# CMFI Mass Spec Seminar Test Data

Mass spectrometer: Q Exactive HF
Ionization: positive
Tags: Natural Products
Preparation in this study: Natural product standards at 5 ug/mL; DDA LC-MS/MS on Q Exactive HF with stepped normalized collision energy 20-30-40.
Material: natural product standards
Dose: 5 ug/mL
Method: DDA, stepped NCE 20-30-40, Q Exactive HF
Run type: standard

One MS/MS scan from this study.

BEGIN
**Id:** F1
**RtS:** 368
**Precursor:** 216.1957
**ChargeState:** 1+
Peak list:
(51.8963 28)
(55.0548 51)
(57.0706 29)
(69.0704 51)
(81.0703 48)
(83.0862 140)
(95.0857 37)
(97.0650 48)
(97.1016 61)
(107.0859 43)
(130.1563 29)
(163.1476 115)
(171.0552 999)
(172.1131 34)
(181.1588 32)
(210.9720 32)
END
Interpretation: Likely formula C12H22O2 ([M+NH4]+, ion C12H26NO2+). Some main peaks are unassigned, so the spectrum may be mixed.
